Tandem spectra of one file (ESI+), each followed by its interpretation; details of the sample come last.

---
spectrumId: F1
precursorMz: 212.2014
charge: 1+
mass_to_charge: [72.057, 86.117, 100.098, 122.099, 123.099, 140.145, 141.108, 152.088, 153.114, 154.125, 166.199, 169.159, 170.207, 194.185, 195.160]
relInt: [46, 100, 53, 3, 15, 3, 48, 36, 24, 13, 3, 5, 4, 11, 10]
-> Best ion formula, uncertain: C13H26NO+. Much of the strong signal is not assigned to this ion. tR 1963 s.

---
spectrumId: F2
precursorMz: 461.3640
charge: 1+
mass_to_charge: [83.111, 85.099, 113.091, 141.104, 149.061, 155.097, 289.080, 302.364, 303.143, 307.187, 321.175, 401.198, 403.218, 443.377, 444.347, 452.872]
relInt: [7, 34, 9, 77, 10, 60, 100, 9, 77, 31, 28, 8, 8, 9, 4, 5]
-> Best ion formula, uncertain: C29H49O4+. A better scan would help confirm this. Much of the strong signal is not assigned to this ion. tR 1964 s.

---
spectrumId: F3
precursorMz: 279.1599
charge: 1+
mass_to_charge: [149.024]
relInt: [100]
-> Ion C16H23O4+, likely [M+H]+ of C16H22O4; structure open. Likely class: Benzene and substituted derivatives. Confidence 0.78. tR 1966 s.
Ranked candidates for C16H22O4 [M+H]+: Dibutyl phthalate, CCCCOC(=O)c1ccccc1C(=O)OCCCC: 0.30; Diisobutyl phthalate, CC(C)COC(=O)c1ccccc1C(=O)OCC(C)C: 0.07; Octyl hydrogen phthalate, CCCCCCCCOC(=O)c1ccccc1C(=O)O: 0.06; something else: 0.57
Assigned peaks: 149.024 = C8H5O3+ (loss of C8H18O)

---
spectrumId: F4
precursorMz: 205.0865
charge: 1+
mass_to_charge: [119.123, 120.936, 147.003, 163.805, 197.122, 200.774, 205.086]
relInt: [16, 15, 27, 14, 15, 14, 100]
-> Best ion formula, uncertain: C12H13O3+. A better scan would help confirm this. tR 1970 s.

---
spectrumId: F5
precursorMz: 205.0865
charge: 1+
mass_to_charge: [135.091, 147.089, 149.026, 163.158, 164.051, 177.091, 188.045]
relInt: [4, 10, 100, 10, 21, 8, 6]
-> Best ion formula, uncertain: C12H13O3+. Much of the strong signal is not assigned to this ion. tR 1970 s.

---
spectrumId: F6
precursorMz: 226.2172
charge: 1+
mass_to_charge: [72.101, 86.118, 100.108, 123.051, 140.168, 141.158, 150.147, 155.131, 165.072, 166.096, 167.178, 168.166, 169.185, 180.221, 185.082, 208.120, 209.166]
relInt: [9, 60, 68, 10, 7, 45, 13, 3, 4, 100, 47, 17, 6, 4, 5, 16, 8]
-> Best ion formula, uncertain: C14H28NO+. A better scan would help confirm this. Much of the strong signal is not assigned to this ion. tR 1971 s.

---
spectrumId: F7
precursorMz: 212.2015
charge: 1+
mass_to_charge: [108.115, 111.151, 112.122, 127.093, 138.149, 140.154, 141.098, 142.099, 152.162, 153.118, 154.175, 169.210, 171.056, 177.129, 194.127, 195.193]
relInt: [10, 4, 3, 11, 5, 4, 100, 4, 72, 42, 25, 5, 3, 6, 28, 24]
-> Best ion formula, uncertain: C13H26NO+. A better scan would help confirm this. Much of the strong signal is not assigned to this ion. tR 1975 s.

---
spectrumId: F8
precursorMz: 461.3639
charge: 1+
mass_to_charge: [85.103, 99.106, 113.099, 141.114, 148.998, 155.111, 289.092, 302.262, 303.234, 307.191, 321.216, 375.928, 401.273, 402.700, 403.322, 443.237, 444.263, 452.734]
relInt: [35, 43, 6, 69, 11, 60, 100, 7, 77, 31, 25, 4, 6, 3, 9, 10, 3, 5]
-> Best ion formula, uncertain: C29H49O4+. A better scan would help confirm this. Much of the strong signal is not assigned to this ion. tR 1976 s.

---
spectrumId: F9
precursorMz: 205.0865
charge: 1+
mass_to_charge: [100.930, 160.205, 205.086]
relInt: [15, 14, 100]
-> Best ion formula, uncertain: C12H13O3+. A better scan would help confirm this. tR 1981 s.

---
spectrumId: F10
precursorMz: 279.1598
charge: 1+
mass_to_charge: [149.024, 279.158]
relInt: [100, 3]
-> Ion C16H23O4+, likely [M+H]+ of C16H22O4; structure open. Likely class: Benzene and substituted derivatives. A better scan would help confirm this. Confidence 0.71. tR 1989 s.
Ranked candidates for C16H22O4 [M+H]+: Dibutyl phthalate, CCCCOC(=O)c1ccccc1C(=O)OCCCC: 0.25; Diisobutyl phthalate, CC(C)COC(=O)c1ccccc1C(=O)OCC(C)C: 0.05; Octyl hydrogen phthalate, CCCCCCCCOC(=O)c1ccccc1C(=O)O: 0.04; something else: 0.66
Assigned peaks: 279.158 = precursor; 149.024 = C8H5O3+ (loss of C8H18O)

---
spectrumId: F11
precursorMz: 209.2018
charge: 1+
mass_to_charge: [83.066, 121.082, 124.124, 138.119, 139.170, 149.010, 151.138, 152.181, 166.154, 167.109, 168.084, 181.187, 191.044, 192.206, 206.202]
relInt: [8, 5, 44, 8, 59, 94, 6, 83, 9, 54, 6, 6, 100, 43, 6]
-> Best ion formula, uncertain: C13H25N2+. A better scan would help confirm this. tR 1992 s.

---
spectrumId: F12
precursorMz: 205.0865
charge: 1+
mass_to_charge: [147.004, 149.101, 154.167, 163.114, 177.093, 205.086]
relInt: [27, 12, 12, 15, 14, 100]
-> Best ion formula, uncertain: C12H13O3+. A better scan would help confirm this. tR 1992 s.

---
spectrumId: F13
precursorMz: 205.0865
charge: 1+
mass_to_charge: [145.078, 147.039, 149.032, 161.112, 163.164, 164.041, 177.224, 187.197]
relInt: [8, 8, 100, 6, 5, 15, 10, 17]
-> Best ion formula, uncertain: C12H13O3+. A better scan would help confirm this. Much of the strong signal is not assigned to this ion. tR 1993 s.

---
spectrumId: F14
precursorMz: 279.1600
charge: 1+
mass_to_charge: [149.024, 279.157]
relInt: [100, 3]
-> Ion C16H23O4+, likely [M+H]+ of C16H22O4; structure open. Likely class: Benzene and substituted derivatives. Confidence 0.78. tR 2000 s.
Ranked candidates for C16H22O4 [M+H]+: Dibutyl phthalate, CCCCOC(=O)c1ccccc1C(=O)OCCCC: 0.30; Diisobutyl phthalate, CC(C)COC(=O)c1ccccc1C(=O)OCC(C)C: 0.06; Octyl hydrogen phthalate, CCCCCCCCOC(=O)c1ccccc1C(=O)O: 0.06; something else: 0.58
Assigned peaks: 279.157 = precursor; 149.024 = C8H5O3+ (loss of C8H18O)

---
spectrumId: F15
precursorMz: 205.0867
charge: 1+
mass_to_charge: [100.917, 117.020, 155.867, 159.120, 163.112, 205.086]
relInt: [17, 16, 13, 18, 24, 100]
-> Best ion formula, uncertain: C12H13O3+. A better scan would help confirm this. tR 2004 s.

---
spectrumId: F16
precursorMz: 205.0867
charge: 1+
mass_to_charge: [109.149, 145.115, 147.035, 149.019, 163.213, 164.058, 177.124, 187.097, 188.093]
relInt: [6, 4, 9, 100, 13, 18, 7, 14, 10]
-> Best ion formula, uncertain: C12H13O3+. A better scan would help confirm this. Much of the strong signal is not assigned to this ion. tR 2004 s.

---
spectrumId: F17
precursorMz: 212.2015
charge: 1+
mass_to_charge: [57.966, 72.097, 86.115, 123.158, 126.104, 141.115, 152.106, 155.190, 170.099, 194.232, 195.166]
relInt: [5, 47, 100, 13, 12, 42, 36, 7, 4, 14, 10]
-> The ion is C13H26NO+. A better scan would help confirm this. Much of the strong signal is not assigned to this ion. tR 2009 s.

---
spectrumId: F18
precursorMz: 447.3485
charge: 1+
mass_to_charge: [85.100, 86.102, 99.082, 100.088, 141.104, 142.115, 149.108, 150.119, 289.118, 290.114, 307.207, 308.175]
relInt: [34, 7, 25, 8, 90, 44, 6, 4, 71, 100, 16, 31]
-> Best ion formula, uncertain: C28H47O4+. A better scan would help confirm this. Much of the strong signal is not assigned to this ion. tR 2015 s.

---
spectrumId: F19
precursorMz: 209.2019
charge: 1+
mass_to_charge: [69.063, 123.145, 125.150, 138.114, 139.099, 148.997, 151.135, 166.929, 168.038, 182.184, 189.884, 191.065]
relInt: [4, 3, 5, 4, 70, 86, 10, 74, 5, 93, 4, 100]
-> Best ion formula, uncertain: C13H25N2+. A better scan would help confirm this. tR 2015 s.

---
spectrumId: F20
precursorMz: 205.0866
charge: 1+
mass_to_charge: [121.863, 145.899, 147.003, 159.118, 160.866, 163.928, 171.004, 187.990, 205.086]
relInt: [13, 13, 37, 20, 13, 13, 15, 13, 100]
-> Best ion formula, uncertain: C12H13O3+. A better scan would help confirm this. tR 2015 s.

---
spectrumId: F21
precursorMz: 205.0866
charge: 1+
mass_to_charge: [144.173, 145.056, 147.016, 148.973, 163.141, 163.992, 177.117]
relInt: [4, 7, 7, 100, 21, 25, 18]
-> Best ion formula, uncertain: C12H13O3+. A better scan would help confirm this. Much of the strong signal is not assigned to this ion. tR 2016 s.

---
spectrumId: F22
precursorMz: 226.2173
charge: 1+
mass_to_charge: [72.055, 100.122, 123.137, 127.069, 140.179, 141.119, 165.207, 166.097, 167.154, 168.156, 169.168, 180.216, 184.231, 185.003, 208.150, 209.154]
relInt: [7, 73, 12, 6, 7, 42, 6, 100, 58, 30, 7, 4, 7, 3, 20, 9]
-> Best ion formula, uncertain: C14H28NO+. A better scan would help confirm this. Much of the strong signal is not assigned to this ion. tR 2017 s.

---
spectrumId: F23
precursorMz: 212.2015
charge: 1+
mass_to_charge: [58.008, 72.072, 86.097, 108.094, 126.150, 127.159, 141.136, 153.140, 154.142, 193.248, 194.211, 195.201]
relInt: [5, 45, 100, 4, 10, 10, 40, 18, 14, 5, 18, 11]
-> Best ion formula, uncertain: C13H26NO+. tR 2020 s.

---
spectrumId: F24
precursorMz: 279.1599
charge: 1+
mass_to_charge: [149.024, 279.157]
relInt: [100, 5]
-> Ion C16H23O4+, likely [M+H]+ of C16H22O4; structure open. Likely class: Benzene and substituted derivatives. A better scan would help confirm this. Confidence 0.71. tR 2024 s.
Ranked candidates for C16H22O4 [M+H]+: Dibutyl phthalate, CCCCOC(=O)c1ccccc1C(=O)OCCCC: 0.25; Diisobutyl phthalate, CC(C)COC(=O)c1ccccc1C(=O)OCC(C)C: 0.05; Octyl hydrogen phthalate, CCCCCCCCOC(=O)c1ccccc1C(=O)O: 0.05; something else: 0.65
Assigned peaks: 279.157 = precursor; 149.024 = C8H5O3+ (loss of C8H18O)

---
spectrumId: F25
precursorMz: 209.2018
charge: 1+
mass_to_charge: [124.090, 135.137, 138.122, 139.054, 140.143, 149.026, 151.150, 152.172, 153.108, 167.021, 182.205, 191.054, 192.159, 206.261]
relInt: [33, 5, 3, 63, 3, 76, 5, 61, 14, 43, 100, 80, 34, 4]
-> Reads as siloxane background ion. A better scan would help confirm this. Confidence 0.93. tR 2027 s.

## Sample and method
Organism: Homo sapiens
Instrument: LTQ Velos ETD
Run details: method: LC-MS/MS lipidomics, positive mode; clinical group: reference population, no known metabolic disease; material: cerebrospinal fluid
Dataset: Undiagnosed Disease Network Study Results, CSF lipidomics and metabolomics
